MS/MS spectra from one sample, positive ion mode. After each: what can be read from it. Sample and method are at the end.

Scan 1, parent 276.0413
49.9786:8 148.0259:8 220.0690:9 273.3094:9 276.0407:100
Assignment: Composition C10H11N3NaO3S+; not identified further. This ion alone may not settle the call. RT 7.3 min. CE 35.

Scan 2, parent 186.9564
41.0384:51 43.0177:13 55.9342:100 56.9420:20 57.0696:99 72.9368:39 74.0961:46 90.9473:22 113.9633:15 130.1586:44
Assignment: Reads as iron adduct ion (FeC4H5NO4+). The spectrum may be mixed. RT 7.3 min. CE 35.

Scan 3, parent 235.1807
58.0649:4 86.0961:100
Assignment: Likely formula C14H22N2O ([M+H]+, ion C14H23N2O+). RT 7.3 min. CE 35.
Peak assignments: 86.0961 C5H12N+; 58.0649 C3H8N+

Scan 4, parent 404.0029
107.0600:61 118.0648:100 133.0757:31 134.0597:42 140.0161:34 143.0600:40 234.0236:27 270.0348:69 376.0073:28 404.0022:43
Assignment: Mass differences fit CO to 376.0073. Ranked ion formulas (unconfirmed): C12H10N3O11S+ 0.54. If right, neutral C12H9N3O11S, [M+H]+. Assuming C12H10N3O11S+: fragments: 376.0073 C11H10N3O10S+, 270.0348 C9H8N3O7+, 143.0600 C9H7N2+, 140.0161 C6H6NOS+, 134.0597 C8H8NO+, 118.0648 C8H8N+, 107.0600 C6H7N2+. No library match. RT 7.4 min. CE 35.

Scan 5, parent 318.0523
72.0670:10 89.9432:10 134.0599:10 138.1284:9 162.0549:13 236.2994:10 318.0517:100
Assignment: Composition C12H13N3NaO4S+; not identified further. This ion alone may not settle the call. RT 7.4 min. CE 35.

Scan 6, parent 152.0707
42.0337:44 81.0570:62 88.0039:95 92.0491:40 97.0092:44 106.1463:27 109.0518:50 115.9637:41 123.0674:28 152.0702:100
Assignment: Ion formula probably C8H10NO2+. RT 7.4 min. CE 35.
Peak assignments: 152.0702 C8H10NO2+ precursor; 123.0674 C7H9NO+•; 109.0518 C6H7NO+•; 92.0491 C6H6N+; 42.0337 C2H4N+

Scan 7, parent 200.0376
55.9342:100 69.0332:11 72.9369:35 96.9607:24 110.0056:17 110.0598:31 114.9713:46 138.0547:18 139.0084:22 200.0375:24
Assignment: Ion formula probably C8H10NO3S+. This spectrum alone may not be enough to confirm it. RT 7.4 min. CE 35.

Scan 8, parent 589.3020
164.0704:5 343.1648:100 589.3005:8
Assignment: [M+H]+ of C33H40N4O6; best candidate, uncertain: C=CC1=C(C)C(CC2=NC(=Cc3[nH]c(CC4NC(=O)C(C)=C4CC)c(C)c3CCC(=O)O)C(CCC(=O)O)=C2C)NC1=O. Class: Tetrapyrroles and derivatives. RT 7.3 min. CE 35.
Structure candidates for C33H40N4O6 [M+H]+, most likely first: C=CC1=C(C)C(CC2=NC(=Cc3[nH]c(CC4NC(=O)C(C)=C4CC)c(C)c3CCC(=O)O)C(CCC(=O)O)=C2C)NC1=O, p=62%; other, p=38%
Peak assignments: 589.3005 C33H41N4O6+ precursor; 343.1648 C19H23N2O4+; 164.0704 C9H10NO2+

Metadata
Organism or sample type: Homo sapiens
Instrument: Thermo Orbitrap Fusion Lumos Tribrid
This injection: time: day 28 after CAR T infusion; treatment: CD19 CAR T cell therapy; material: bone marrow serum; method: reversed-phase positive; clinical group: leukemia, short-term responder to CD19 CAR T therapy; sample source: Bone marrow serum
Dataset: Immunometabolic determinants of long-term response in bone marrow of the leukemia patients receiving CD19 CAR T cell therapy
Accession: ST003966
